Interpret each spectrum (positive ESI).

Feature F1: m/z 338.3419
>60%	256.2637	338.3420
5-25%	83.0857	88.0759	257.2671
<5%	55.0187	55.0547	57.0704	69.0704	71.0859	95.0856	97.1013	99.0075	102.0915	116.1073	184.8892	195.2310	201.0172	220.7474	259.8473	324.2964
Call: [M+H]+ of C22H43NO; probably N-cyclohexylhexadecanamide, CCCCCCCCCCCCCCCC(=O)NC1CCCCC1 or a near isomer. Likely class: Fatty Acyls. RT = 7.4 min.
Chance of each structure for C22H43NO [M+H]+: N-cyclohexylhexadecanamide, CCCCCCCCCCCCCCCC(=O)NC1CCCCC1 (0.74); not listed (0.26)
Annotated peaks: 83.0857: C6H11+; 88.0759: C4H10NO+; 256.2637: C16H34NO+; 338.3420: C22H44NO+ (precursor)

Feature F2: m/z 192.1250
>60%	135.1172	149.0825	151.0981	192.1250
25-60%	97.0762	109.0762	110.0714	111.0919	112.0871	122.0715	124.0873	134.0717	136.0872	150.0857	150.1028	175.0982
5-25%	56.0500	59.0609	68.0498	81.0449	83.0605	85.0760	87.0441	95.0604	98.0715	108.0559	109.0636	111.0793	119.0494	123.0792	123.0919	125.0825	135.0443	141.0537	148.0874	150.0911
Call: Tentative composition C9H14N5+. RT = 7.4 min.
Annotated peaks: 56.0500: C3H6N+; 59.0609: C2H7N2+; 68.0498: C4H6N+; 81.0449: C4H5N2+; 83.0605: C4H7N2+; 85.0760: C4H9N2+; 95.0604: C5H7N2+; 97.0762: C5H9N2+; 98.0715: C4H8N3+; 108.0559: C5H6N3+; 109.0636: C5H7N3+•; 109.0762: C6H9N2+; 110.0714: C5H8N3+; 111.0919: C6H11N2+; 112.0871: C5H10N3+; 122.0715: C6H8N3+; 123.0792: C6H9N3+•; 123.0919: C7H11N2+; 124.0873: C6H10N3+; 125.0825: C5H9N4+; 134.0717: C7H8N3+; 136.0872: C7H10N3+; 148.0874: C8H10N3+; 149.0825: C7H9N4+; 150.0911: C7H10N4+•; 150.1028: C8H12N3+; 151.0981: C7H11N4+; 175.0982: C9H11N4+; 192.1250: C9H14N5+ (precursor)

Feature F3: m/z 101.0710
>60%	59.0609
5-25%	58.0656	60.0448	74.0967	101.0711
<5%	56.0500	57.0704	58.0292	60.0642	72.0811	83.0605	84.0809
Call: Likely formula C4H8N2O ([M+H]+, ion C4H9N2O+). RT = 7.4 min.
Annotated peaks: 58.0656: C3H8N+; 59.0609: C2H7N2+; 60.0448: C2H6NO+; 101.0711: C4H9N2O+ (precursor)

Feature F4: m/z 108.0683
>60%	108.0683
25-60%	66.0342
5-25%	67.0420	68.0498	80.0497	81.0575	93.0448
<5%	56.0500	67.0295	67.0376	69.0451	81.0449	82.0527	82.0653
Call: Losses from the precursor: HCN to 81.0575. By mass alone: 93.0448 C5H5N2+, 80.0497 C5H6N+, 68.0498 C4H6N+, 67.0295 C3H3N2+, 66.0342 C4H4N+. RT = 7.4 min

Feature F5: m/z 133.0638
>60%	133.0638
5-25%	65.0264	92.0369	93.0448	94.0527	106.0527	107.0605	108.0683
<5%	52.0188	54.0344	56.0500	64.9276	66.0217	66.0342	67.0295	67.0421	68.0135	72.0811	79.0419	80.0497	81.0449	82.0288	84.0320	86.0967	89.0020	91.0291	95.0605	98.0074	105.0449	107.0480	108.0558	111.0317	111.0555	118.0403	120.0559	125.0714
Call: Losses from the precursor: HCN to 106.0527. By mass alone: 105.0449 C6H5N2+, 93.0448 C5H5N2+, 91.0291 C5H3N2+, 86.0967 C5H12N+, 66.0342 C4H4N+. RT = 7.5 min

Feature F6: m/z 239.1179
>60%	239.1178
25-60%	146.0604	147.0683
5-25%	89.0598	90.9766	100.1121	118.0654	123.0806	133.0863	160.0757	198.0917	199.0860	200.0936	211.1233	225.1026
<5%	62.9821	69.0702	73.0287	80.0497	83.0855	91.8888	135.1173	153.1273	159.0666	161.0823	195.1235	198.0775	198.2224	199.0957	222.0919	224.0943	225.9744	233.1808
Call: Likely formula C15H14N2O ([M+H]+, ion C15H15N2O+). This scan alone may not settle the call. RT = 7.5 min.
Annotated peaks: 69.0702: C5H9+; 80.0497: C5H6N+; 118.0654: C8H8N+; 123.0806: C8H11O+; 146.0604: C9H8NO+; 147.0683: C9H9NO+•; 160.0757: C10H10NO+; 198.0917: C13H12NO+; 199.0860: C12H11N2O+; 211.1233: C14H15N2+; 222.0919: C15H12NO+; 224.0943: C14H12N2O+•; 225.1026: C14H13N2O+; 239.1178: C15H15N2O+ (precursor)

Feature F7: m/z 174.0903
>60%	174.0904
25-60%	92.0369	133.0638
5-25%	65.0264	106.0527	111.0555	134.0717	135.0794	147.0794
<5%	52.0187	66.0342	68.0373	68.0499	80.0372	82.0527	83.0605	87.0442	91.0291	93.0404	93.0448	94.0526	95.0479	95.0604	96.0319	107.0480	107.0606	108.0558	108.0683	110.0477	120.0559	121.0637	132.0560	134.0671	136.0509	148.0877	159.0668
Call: Losses from the precursor: HCN to 147.0794. RT = 7.5 min

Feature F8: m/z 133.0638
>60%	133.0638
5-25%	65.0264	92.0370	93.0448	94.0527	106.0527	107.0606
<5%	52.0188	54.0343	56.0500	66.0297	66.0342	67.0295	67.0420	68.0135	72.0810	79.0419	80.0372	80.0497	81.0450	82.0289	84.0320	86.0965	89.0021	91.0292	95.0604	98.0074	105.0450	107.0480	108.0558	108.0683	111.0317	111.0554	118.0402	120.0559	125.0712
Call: Losses from the precursor: HCN to 106.0527. By mass alone: 105.0450 C6H5N2+, 93.0448 C5H5N2+, 91.0292 C5H3N2+, 66.0342 C4H4N+. RT = 7.6 min

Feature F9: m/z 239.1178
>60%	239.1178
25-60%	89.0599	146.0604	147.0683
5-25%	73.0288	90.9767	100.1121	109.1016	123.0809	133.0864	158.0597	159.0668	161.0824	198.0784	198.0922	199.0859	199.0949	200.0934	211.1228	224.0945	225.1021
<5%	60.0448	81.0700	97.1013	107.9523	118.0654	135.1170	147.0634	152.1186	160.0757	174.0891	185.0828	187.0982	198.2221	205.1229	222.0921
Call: Likely formula C15H14N2O ([M+H]+, ion C15H15N2O+). This scan alone may not settle the call. RT = 7.6 min.
Annotated peaks: 60.0448: C2H6NO+; 81.0700: C6H9+; 118.0654: C8H8N+; 123.0809: C8H11O+; 146.0604: C9H8NO+; 147.0683: C9H9NO+•; 158.0597: C10H8NO+; 160.0757: C10H10NO+; 198.0784: C12H10N2O+•; 198.0922: C13H12NO+; 199.0859: C12H11N2O+; 211.1228: C14H15N2+; 222.0921: C15H12NO+; 224.0945: C14H12N2O+•; 225.1021: C14H13N2O+; 239.1178: C15H15N2O+ (precursor)

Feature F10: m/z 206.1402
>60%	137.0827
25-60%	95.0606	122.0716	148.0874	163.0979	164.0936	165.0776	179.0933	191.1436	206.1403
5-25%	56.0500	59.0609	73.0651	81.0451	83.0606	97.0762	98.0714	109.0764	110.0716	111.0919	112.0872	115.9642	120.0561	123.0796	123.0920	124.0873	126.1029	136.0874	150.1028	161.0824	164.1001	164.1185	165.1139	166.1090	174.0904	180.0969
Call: Tentative composition C10H16N5+. RT = 7.7 min.
Annotated peaks: 56.0500: C3H6N+; 59.0609: C2H7N2+; 81.0451: C4H5N2+; 83.0606: C4H7N2+; 95.0606: C5H7N2+; 97.0762: C5H9N2+; 98.0714: C4H8N3+; 109.0764: C6H9N2+; 110.0716: C5H8N3+; 111.0919: C6H11N2+; 112.0872: C5H10N3+; 120.0561: C6H6N3+; 122.0716: C6H8N3+; 123.0920: C7H11N2+; 124.0873: C6H10N3+; 126.1029: C6H12N3+; 136.0874: C7H10N3+; 137.0827: C6H9N4+; 148.0874: C8H10N3+; 150.1028: C8H12N3+; 161.0824: C8H9N4+; 163.0979: C8H11N4+; 164.0936: C7H10N5+; 164.1185: C9H14N3+; 165.1139: C8H13N4+; 166.1090: C7H12N5+; 174.0904: C9H10N4+•; 206.1403: C10H16N5+ (precursor)

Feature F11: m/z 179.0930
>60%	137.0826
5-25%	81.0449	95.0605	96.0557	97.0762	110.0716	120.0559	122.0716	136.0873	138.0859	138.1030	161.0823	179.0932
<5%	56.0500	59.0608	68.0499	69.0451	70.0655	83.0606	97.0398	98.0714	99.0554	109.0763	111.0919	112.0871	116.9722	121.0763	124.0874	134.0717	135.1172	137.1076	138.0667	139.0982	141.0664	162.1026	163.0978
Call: Likely formula C8H10N4O ([M+H]+, ion C8H11N4O+). RT = 7.7 min.
Annotated peaks: 68.0499: C4H6N+; 81.0449: C4H5N2+; 95.0605: C5H7N2+; 96.0557: C4H6N3+; 97.0762: C5H9N2+; 110.0716: C5H8N3+; 120.0559: C6H6N3+; 122.0716: C6H8N3+; 136.0873: C7H10N3+; 137.0826: C6H9N4+; 161.0823: C8H9N4+; 179.0932: C8H11N4O+ (precursor)

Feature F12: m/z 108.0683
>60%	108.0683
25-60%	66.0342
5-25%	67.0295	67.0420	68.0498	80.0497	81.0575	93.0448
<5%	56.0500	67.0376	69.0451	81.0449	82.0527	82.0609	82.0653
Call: Losses from the precursor: HCN to 81.0575. By mass alone: 93.0448 C5H5N2+, 80.0497 C5H6N+, 68.0498 C4H6N+, 67.0295 C3H3N2+, 66.0342 C4H4N+. RT = 7.7 min

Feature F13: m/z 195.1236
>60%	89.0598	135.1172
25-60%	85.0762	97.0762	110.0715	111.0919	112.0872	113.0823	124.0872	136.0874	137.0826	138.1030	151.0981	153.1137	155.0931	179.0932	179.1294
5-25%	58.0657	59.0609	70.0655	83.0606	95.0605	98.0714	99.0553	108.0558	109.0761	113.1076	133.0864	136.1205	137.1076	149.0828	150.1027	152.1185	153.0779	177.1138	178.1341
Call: Tentative composition C9H15N4O+. Another ion of the same compound would help confirm this. RT = 7.8 min.
Annotated peaks: 58.0657: C3H8N+; 59.0609: C2H7N2+; 70.0655: C4H8N+; 83.0606: C4H7N2+; 85.0762: C4H9N2+; 95.0605: C5H7N2+; 97.0762: C5H9N2+; 98.0714: C4H8N3+; 99.0553: C4H7N2O+; 108.0558: C5H6N3+; 109.0761: C6H9N2+; 110.0715: C5H8N3+; 111.0919: C6H11N2+; 112.0872: C5H10N3+; 113.0823: C4H9N4+; 113.1076: C6H13N2+; 124.0872: C6H10N3+; 136.0874: C7H10N3+; 137.0826: C6H9N4+; 137.1076: C8H13N2+; 138.1030: C7H12N3+; 149.0828: C7H9N4+; 150.1027: C8H12N3+; 151.0981: C7H11N4+; 152.1185: C8H14N3+; 153.0779: C6H9N4O+; 153.1137: C7H13N4+; 155.0931: C6H11N4O+; 179.0932: C8H11N4O+

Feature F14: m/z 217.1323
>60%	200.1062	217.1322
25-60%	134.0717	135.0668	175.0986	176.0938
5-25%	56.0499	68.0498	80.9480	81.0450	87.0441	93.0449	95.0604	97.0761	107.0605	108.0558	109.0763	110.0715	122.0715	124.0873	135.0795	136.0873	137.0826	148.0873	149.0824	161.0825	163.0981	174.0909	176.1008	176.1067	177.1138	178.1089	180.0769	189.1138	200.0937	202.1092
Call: Losses from the precursor: NH3 to 200.1062. By mass alone: 109.0763 C6H9N2+, 107.0605 C6H7N2+, 97.0761 C5H9N2+, 95.0604 C5H7N2+, 93.0449 C5H5N2+, 81.0450 C4H5N2+, 68.0498 C4H6N+, 56.0499 C3H6N+. RT = 7.8 min

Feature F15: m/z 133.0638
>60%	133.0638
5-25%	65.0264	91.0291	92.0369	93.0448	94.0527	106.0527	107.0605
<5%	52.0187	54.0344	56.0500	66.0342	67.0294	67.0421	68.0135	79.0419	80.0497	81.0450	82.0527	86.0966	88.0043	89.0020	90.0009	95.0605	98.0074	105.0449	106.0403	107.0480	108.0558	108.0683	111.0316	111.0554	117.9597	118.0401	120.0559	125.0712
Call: Losses from the precursor: HCN to 106.0527. By mass alone: 118.0401 C6H4N3+, 105.0449 C6H5N2+, 93.0448 C5H5N2+, 91.0291 C5H3N2+, 66.0342 C4H4N+. RT = 7.8 min

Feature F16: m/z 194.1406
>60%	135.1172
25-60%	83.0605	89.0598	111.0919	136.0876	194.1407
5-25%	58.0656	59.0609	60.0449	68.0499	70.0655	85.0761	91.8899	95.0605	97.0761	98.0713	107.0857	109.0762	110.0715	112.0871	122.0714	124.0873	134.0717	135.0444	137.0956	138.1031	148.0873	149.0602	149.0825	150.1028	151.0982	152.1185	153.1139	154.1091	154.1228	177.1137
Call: Tentative composition C9H16N5+. This scan alone may not settle the call. RT = 7.8 min.
Annotated peaks: 58.0656: C3H8N+; 59.0609: C2H7N2+; 68.0499: C4H6N+; 70.0655: C4H8N+; 83.0605: C4H7N2+; 85.0761: C4H9N2+; 95.0605: C5H7N2+; 97.0761: C5H9N2+; 98.0713: C4H8N3+; 109.0762: C6H9N2+; 110.0715: C5H8N3+; 111.0919: C6H11N2+; 112.0871: C5H10N3+; 122.0714: C6H8N3+; 124.0873: C6H10N3+; 134.0717: C7H8N3+; 136.0876: C7H10N3+; 138.1031: C7H12N3+; 148.0873: C8H10N3+; 149.0825: C7H9N4+; 150.1028: C8H12N3+; 151.0982: C7H11N4+; 152.1185: C8H14N3+; 153.1139: C7H13N4+; 154.1091: C6H12N5+; 194.1407: C9H16N5+ (precursor)

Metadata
Species: Mus musculus
Acquired on: Q Exactive
Study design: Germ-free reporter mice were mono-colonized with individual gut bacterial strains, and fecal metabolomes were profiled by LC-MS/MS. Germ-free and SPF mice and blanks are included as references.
Material: feces
Treatment: mono-colonized with Bacteroides vulgatus
Data set: Mono-Colonized GF Reporter Mice
Keywords: Germ-free, Mouse
Accession: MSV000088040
